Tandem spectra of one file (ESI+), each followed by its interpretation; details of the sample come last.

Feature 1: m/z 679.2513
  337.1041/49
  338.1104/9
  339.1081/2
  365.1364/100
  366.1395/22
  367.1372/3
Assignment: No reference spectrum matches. Candidate ion formulas, none certain: C40H39O10+ 0.11. Elutes at 4.3 min.

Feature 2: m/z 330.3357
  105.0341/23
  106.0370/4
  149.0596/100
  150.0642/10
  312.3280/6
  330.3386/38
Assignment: The ion is C20H44NO2+. Elutes at 6.7 min.

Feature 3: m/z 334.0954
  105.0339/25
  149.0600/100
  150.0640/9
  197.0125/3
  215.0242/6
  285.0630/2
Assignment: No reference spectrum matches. No formula scored well. Elutes at 5.2 min.

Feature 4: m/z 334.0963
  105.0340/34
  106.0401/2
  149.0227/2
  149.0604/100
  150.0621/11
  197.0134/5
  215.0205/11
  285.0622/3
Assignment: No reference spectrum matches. No formula scored well. Elutes at 4.6 min.

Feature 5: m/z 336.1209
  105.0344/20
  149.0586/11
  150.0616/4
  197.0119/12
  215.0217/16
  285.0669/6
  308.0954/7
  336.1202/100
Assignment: Best ion formula, uncertain: C18H19NNaO4+. Elutes at 5.8 min.
Ranked candidates for C18H19NO4 [M+Na]+: 0.20 Coumarin 314, CCOC(=O)c1cc2cc3c4c(c2oc1=O)CCCN4CCC3; 0.80 not listed
Annotated peaks: m/z 336.1202 precursor; m/z 105.0344 C7H5O+

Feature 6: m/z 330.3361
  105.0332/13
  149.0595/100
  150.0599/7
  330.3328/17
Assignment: The ion is C20H44NO2+. Elutes at 6.8 min.

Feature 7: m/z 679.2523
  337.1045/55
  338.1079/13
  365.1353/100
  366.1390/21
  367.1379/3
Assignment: [2M+Na]+ of C19H20O5; best candidate, uncertain: 2-(2-benzoyloxyethoxy)ethyl 4-methylbenzoate, Cc1ccc(C(=O)OCCOCCOC(=O)c2ccccc2)cc1. Likely class: Benzene and substituted derivatives. This ion alone may not settle the call. Elutes at 6.4 min.

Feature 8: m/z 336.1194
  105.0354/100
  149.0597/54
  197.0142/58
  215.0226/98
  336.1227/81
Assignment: Best ion formula, uncertain: C18H19NNaO4+. Elutes at 6.1 min.
Ranked candidates for C18H19NO4 [M+Na]+: 0.30 2-(2-benzoyloxyethylamino)ethyl benzoate, O=C(OCCNCCOC(=O)c1ccccc1)c1ccccc1; 0.70 not listed
Annotated peaks: m/z 336.1227 precursor; m/z 149.0597 C9H9O2+; m/z 105.0354 C7H5O+

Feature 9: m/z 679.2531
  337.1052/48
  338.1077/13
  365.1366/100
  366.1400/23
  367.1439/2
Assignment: Best ion formula, uncertain: C38H40NaO10+. This ion alone may not settle the call. Elutes at 3.7 min.

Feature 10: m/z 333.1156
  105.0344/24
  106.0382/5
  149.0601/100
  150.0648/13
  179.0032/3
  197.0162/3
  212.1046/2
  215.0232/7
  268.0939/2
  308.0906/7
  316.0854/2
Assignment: Reads as calcium adduct ion (CaC15H21N2O4+). Elutes at 5.7 min.

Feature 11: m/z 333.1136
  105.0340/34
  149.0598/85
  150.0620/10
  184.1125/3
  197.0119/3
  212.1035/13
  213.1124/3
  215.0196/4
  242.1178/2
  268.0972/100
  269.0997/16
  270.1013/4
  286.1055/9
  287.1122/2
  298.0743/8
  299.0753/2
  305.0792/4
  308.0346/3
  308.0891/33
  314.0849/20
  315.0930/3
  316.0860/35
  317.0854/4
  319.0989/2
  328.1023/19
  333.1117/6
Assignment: Reads as calcium adduct ion (CaC15H21N2O4+). Elutes at 5.6 min.

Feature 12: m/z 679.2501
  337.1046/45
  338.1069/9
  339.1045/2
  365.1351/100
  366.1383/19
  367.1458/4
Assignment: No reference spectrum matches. Candidate ion formulas, none certain: C29H43O18+ 0.08. Elutes at 5.4 min.

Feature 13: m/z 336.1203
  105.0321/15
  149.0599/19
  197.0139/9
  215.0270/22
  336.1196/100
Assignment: Best ion formula, uncertain: C18H19NNaO4+. Elutes at 5.8 min.
Ranked candidates for C18H19NO4 [M+Na]+: 0.30 2-(2-benzoyloxyethylamino)ethyl benzoate, O=C(OCCNCCOC(=O)c1ccccc1)c1ccccc1; 0.70 not listed
Annotated peaks: m/z 336.1196 precursor; m/z 149.0599 C9H9O2+

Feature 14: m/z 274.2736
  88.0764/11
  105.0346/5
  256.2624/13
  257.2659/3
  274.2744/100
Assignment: Ion C16H36NO2+, likely [M+H]+ of C16H35NO2; structure open. Elutes at 5.3 min.
Ranked candidates for C16H35NO2 [M+H]+: 0.34 Lauryldiethanolamine, CCCCCCCCCCCCN(CCO)CCO; 0.66 not listed
Annotated peaks: m/z 274.2744 precursor; m/z 256.2624 C16H34NO+ (H2O lost); m/z 88.0764 C4H10NO+

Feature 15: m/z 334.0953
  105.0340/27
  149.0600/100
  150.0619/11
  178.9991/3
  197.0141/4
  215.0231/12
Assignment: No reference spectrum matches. Candidate ion formulas, none certain: C15H17N3O4P+ 0.10. Elutes at 4.1 min.

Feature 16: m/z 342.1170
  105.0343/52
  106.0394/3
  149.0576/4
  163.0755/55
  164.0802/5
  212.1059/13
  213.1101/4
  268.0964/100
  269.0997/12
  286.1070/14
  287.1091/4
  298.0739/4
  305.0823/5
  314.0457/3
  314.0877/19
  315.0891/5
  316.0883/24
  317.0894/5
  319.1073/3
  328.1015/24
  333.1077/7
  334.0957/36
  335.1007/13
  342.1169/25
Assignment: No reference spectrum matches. Candidate ion formulas, none certain: C15H20NO8+ 0.27. Neutral losses: C2H4 to 314.0877. Elutes at 5.6 min.

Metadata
Mass spectrometer: maXis
Preparation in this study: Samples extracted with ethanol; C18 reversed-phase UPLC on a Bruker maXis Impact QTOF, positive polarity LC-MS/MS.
Sample metadata: run type: standard; method: C18 RP-UPLC maXis Impact positive mode; material: standard mix
